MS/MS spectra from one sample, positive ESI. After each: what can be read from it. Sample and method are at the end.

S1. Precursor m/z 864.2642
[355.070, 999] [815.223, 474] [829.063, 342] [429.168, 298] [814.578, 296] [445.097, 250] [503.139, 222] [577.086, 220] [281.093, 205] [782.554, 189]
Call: Likely siloxane background ion. This scan alone may not settle the call. Retention time: 1135 s.

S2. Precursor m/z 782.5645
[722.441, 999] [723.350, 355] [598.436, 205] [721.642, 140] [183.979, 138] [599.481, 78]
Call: Ion formula probably C44H81NO8P+. This scan alone may not settle the call. Much of the strong signal is not assigned to this ion. Retention time: 1143 s.

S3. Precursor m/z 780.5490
[597.486, 999] [146.982, 990][C2H5NaO4P+] [575.504, 477][C37H67O4+] [721.478, 269][C39H71NaO8P+] [780.553, 123][C42H80NNaO8P+ (precursor)] [465.239, 54][C23H39NaO6P+]
Call: Likely formula C42H80NO8P ([M+Na]+, ion C42H80NNaO8P+). Class: Glycerophospholipids. Retention time: 1138 s.

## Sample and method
Source: Homo sapiens
MS platform: LTQ Velos ETD
Clinical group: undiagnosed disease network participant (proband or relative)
Method: LC-MS/MS lipidomics positive mode
Material: blood plasma
Data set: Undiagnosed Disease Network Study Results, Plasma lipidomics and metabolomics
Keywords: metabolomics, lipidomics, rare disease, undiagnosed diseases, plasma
